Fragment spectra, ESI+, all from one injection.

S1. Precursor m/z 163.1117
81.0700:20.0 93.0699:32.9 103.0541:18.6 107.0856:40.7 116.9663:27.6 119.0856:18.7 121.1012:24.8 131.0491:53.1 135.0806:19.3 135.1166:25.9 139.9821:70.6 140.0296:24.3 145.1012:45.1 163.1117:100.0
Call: Ion formula C11H15O+; adduct and structure open. (p = 1.00). Elutes at 3.0 min.

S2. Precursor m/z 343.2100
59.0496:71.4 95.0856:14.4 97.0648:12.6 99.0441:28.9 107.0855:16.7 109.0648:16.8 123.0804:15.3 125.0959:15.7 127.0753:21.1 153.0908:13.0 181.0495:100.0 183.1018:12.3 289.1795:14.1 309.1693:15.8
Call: Peaks explained: 181.0495 C9H9O4+, 127.0753 C7H11O2+, 109.0648 C7H9O+, 107.0855 C8H11+, 99.0441 C5H7O2+, 59.0496 C3H7O+. Likely formula C18H30O6 ([M+H]+, ion C18H31O6+). (p = 0.81). Elutes at 3.1 min.

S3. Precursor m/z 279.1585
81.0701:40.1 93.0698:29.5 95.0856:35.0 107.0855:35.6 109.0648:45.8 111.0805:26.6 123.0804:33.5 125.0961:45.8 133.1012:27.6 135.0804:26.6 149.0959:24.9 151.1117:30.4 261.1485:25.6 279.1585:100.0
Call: Ion formula C16H23O4+; adduct and structure open. This scan alone may not settle the call. (p = 0.98). Elutes at 3.1 min.

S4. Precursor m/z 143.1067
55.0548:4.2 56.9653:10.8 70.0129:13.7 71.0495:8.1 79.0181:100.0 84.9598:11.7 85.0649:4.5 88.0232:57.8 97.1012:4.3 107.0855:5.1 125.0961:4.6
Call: Main product ions: 107.0855 C8H11+, 97.1012 C7H13+, 85.0649 C5H9O+, 71.0495 C4H7O+, 55.0548 C4H7+. Likely formula C8H14O2 ([M+H]+, ion C8H15O2+). Much of the strong signal is not assigned to this ion. Elutes at 3.2 min.

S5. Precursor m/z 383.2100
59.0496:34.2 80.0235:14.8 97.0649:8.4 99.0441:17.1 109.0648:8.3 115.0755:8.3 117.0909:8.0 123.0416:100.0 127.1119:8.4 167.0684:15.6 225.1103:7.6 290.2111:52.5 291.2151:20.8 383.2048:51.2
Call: Tentative composition C16H32NO9+. What was isolated is the M+1 isotope of that ion. Elutes at 3.2 min.

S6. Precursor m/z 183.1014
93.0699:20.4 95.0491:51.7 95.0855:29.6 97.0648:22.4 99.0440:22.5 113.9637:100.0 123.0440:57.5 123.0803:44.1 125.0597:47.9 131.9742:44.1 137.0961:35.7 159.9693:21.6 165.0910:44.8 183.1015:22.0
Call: Likely formula C10H14O3 ([M+H]+, ion C10H15O3+). (p = 0.79). Elutes at 3.3 min.

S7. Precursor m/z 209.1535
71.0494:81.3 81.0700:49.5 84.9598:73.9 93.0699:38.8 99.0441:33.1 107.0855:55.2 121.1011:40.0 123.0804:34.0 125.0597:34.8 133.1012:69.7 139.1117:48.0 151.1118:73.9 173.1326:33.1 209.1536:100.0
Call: Likely formula C13H20O2 ([M+H]+, ion C13H21O2+). (p = 0.77). Elutes at 3.3 min.
Structure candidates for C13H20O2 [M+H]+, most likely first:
  0.10 CC(=O)C=CC12OC1(C)CCCC2(C)C
  0.06 CC(=O)C=CC1C(C)=CC(O)CC1(C)C
  0.84 none of these

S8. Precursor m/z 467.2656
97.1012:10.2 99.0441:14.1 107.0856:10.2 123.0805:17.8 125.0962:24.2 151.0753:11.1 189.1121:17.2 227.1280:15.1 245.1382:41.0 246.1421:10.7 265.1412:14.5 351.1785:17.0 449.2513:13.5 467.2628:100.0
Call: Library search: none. No confident formula. By mass alone: 107.0856 C8H11+, 97.1012 C7H13+. Elutes at 3.3 min.

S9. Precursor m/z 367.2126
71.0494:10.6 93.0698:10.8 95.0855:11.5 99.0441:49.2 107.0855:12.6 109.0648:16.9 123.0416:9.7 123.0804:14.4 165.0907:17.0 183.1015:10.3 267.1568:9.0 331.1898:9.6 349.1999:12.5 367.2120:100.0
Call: Likely formula C20H30O6 ([M+H]+, ion C20H31O6+). (p = 0.82). Elutes at 3.4 min.

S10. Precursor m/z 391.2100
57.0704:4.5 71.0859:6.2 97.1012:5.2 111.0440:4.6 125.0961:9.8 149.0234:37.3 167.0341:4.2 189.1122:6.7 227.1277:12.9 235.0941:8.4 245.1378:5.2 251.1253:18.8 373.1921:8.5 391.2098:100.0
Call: Assigned ions: 251.1253 C12H20NaO4+, 149.0234 C8H5O3+. Likely formula C20H32O6 ([M+Na]+, ion C20H32NaO6+). (p = 0.74). Elutes at 3.4 min.

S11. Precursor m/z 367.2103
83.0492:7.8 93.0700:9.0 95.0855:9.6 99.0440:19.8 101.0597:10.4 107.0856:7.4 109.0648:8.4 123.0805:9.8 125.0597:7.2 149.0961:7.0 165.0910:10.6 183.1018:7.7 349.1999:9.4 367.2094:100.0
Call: Ion formula C20H31O6+; adduct and structure open. This scan alone may not settle the call. (p = 0.96). Elutes at 3.5 min.

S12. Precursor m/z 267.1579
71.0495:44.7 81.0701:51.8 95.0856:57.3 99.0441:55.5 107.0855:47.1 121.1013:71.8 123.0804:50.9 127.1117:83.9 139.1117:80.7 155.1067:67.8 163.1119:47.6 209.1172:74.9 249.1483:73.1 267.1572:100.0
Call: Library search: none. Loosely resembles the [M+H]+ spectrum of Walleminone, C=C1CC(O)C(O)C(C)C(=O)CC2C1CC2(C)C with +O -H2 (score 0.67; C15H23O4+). Candidate ion formulas, none certain: C15H23O4+, score 0.87. Neutral losses: H2O to 249.1483. By mass alone: 163.1119 C11H15O+, 155.1067 C9H15O2+, 107.0855 C8H11+, 95.0856 C7H11+, 81.0701 C6H9+, 71.0495 C4H7O+. Elutes at 3.6 min.

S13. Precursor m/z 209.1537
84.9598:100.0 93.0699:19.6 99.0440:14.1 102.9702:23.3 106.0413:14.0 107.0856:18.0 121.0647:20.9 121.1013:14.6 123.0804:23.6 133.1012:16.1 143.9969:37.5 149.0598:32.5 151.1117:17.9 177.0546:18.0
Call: Fragments: 121.0647 C8H9O+, 107.0856 C8H11+, 93.0699 C7H9+. Likely formula C13H20O2 ([M+H]+, ion C13H21O2+). (p = 0.80). Elutes at 3.7 min.

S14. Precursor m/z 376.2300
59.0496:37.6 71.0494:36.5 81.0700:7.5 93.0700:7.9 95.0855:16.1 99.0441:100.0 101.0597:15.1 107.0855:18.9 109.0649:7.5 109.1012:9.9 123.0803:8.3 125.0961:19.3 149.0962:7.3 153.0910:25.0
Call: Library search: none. Candidate ion formulas, none certain: C16H35NNaO7+, score 0.73; C22H34NO2S+, score 0.26. The first would be C16H35NO7 as [M+Na]+. By mass alone: 109.1012 C8H13+, 109.0649 C7H9O+, 107.0855 C8H11+, 95.0855 C7H11+, 93.0700 C7H9+, 81.0700 C6H9+, 71.0494 C4H7O+, 59.0496 C3H7O+. Elutes at 3.7 min.

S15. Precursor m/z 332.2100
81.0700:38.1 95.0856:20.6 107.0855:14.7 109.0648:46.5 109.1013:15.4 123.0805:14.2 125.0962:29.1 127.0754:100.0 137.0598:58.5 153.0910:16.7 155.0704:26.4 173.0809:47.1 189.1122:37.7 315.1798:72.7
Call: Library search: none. No confident formula. By mass alone: 109.1013 C8H13+, 109.0648 C7H9O+, 107.0855 C8H11+, 95.0856 C7H11+, 81.0700 C6H9+. Elutes at 3.8 min.

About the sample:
Organism: Homo sapiens
Mass spectrometer: Q Exactive
Preparation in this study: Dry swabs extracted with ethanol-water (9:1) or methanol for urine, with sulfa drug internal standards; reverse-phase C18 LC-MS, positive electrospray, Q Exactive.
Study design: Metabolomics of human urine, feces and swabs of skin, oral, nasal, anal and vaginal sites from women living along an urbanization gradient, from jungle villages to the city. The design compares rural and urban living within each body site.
Sample metadata: clinical group: healthy; method: C18 positive ESI, Q Exactive; extract: ethanol-water (9:1); material: anal region
Data set: Amerindians UrbanizationGradient
Tags: feces, urine, skin, urban
